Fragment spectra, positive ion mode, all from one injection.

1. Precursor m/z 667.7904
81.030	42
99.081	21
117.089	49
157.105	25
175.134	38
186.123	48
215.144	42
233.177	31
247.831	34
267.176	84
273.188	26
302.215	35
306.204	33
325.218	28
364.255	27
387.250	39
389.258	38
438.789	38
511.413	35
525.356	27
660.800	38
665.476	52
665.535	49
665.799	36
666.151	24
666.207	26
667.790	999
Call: Reads as inorganic or metal-containing ion. A better scan would help confirm this. Confidence 0.78. Retention time: 10.0 min.

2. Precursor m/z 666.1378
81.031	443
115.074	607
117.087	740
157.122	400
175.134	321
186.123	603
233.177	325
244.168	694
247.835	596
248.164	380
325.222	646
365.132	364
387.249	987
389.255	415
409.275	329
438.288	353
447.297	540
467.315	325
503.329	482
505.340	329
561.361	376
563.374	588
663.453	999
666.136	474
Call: Reads as inorganic or metal-containing ion. A better scan would help confirm this. Confidence 0.74. Retention time: 10.0 min.

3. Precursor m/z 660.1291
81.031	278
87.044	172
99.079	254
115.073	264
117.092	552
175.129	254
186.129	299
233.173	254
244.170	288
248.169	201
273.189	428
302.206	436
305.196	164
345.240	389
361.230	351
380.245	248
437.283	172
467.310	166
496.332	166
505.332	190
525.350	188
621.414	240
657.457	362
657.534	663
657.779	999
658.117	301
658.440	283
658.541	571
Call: Fragments with one fitting formula: 117.092 C6H13O2+, 87.044 C4H7O2+. No formula scored well. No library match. Retention time: 10.0 min.

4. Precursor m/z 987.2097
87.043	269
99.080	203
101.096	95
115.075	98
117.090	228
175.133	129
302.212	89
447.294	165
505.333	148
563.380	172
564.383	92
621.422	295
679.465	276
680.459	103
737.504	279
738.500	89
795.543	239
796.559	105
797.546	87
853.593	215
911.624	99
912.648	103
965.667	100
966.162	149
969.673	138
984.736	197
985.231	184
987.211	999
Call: Fragments with one fitting formula: 101.096 C6H13O+, 87.043 C4H7O2+. No formula scored well. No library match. Retention time: 10.0 min.

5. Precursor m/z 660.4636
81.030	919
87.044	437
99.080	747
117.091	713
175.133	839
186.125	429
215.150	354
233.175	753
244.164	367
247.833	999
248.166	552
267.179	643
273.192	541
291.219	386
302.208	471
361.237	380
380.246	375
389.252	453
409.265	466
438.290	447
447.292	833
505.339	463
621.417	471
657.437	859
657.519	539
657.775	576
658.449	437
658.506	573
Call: Fragments with one fitting formula: 87.044 C4H7O2+. No formula scored well. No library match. Retention time: 10.0 min.

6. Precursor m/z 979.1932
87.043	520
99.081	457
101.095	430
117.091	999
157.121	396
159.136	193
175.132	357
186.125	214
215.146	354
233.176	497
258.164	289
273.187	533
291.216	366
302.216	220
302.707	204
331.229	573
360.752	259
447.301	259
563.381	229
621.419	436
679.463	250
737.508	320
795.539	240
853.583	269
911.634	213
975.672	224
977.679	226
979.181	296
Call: Fragments with one fitting formula: 99.081 C6H11O+, 87.043 C4H7O2+. No formula scored well. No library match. Retention time: 10.1 min.

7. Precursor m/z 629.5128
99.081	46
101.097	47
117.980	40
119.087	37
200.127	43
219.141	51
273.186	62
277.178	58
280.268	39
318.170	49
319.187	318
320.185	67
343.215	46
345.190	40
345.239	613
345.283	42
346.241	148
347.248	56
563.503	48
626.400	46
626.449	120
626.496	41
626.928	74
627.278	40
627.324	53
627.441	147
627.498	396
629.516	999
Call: Fragments with one fitting formula: 101.097 C6H13O+, 99.081 C6H11O+. No formula scored well. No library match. Retention time: 10.1 min.

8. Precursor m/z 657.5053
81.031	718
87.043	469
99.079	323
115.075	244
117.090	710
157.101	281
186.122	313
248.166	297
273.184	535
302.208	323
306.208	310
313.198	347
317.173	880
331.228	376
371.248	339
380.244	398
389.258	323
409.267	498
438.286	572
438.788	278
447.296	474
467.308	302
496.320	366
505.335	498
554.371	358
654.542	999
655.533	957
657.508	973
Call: Fragments with one fitting formula: 157.101 C12H13+, 115.075 C6H11O2+, 87.043 C4H7O2+. No formula scored well. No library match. Retention time: 10.1 min.

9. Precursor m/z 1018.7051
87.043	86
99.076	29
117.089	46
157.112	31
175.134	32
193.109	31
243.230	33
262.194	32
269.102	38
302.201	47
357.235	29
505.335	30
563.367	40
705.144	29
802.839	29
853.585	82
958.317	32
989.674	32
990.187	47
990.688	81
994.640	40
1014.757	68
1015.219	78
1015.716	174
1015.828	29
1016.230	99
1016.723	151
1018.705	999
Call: Fragments with one fitting formula: 87.043 C4H7O2+. No formula scored well. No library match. Retention time: 10.2 min.

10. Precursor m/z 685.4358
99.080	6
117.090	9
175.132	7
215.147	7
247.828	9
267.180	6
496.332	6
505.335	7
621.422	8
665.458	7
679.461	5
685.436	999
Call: Ion formula probably C42H63NaO4P+. This ion alone may not settle the call. Retention time: 10.3 min.

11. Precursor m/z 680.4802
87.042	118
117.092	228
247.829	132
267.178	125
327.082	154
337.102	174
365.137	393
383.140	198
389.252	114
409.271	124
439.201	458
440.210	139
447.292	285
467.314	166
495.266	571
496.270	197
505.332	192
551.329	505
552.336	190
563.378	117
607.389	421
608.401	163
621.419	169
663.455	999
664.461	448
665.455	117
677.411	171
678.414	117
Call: Likely Tris(2,4-di-tert-butylphenyl)phosphate, CC(C)(C)c1ccc(OP(=O)(Oc2ccc(C(C)(C)C)cc2C(C)(C)C)Oc2ccc(C(C)(C)C)cc2C(C)(C)C)c(C(C)(C)C)c1 (C42H63O4P, [M+NH4]+). Likely class: Organic phosphoric acids and derivatives. Confidence 0.79. Retention time: 10.3 min.
Ranked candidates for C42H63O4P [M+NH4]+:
- Tris(2,4-di-tert-butylphenyl)phosphate, CC(C)(C)c1ccc(OP(=O)(Oc2ccc(C(C)(C)C)cc2C(C)(C)C)Oc2ccc(C(C)(C)C)cc2C(C)(C)C)c(C(C)(C)C)c1, p=0.79
- none of these, p=0.21
Assigned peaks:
- 383.140 C22H24O4P+
- 439.201 C26H32O4P+
- 440.210 C26H33O4P+•
- 495.266 C30H40O4P+
- 551.329 C34H48O4P+
- 552.336 C34H49O4P+•
- 607.389 C38H56O4P+
- 608.401 C38H57O4P+•
- 663.455 C42H64O4P+
- 664.461 C42H65O4P+•
- 665.455 C41H64NO4P+•

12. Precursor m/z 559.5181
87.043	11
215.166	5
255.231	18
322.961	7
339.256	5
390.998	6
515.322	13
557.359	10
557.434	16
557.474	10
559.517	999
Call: Ion formula C34H68N2NaO2+; adduct and structure open. This ion alone may not settle the call. Retention time: 10.4 min.

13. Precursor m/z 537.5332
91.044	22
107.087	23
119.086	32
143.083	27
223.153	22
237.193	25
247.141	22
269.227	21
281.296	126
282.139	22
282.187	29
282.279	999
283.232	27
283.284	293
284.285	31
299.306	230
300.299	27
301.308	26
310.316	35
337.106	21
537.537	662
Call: Tentatively N-[2-(hexadecanoylamino)ethyl]hexadecanamide, CCCCCCCCCCCCCCCC(=O)NCCNC(=O)CCCCCCCCCCCCCCC or a related isomer (C34H68N2O2, [M+H]+). A better scan would help confirm this. Confidence 0.70. Retention time: 10.4 min.
Ranked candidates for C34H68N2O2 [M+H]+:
- N-[2-(hexadecanoylamino)ethyl]hexadecanamide, CCCCCCCCCCCCCCCC(=O)NCCNC(=O)CCCCCCCCCCCCCCC, p=0.70
- none of these, p=0.30
Assigned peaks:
- 281.296 C18H37N2+
- 282.279 C18H36NO+
- 299.306 C18H39N2O+
- 537.537 C34H69N2O2+ precursor

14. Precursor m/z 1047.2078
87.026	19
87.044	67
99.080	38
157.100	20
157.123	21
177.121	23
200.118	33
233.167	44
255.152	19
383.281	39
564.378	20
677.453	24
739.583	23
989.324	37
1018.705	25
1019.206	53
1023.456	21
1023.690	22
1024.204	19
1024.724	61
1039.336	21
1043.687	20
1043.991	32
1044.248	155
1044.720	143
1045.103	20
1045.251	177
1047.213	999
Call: Fragments with one fitting formula: 157.100 C12H13+, 87.044 C4H7O2+. No formula scored well. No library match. Retention time: 10.5 min.

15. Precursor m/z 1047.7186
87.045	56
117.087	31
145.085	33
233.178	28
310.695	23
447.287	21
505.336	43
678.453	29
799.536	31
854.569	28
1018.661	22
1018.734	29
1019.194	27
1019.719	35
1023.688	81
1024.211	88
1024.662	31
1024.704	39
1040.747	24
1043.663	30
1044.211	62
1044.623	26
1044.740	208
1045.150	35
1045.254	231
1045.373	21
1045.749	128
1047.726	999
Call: Precursor loses CO to 1019.719. Fragments with one fitting formula: 87.045 C4H7O2+. No formula scored well. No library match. Retention time: 10.5 min.

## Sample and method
Species: Homo sapiens
Mass spectrometer: maXis
Study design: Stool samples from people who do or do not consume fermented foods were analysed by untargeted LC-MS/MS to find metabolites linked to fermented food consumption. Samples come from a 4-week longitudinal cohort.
Material: feces
Study: Danone fermentation study
Accession: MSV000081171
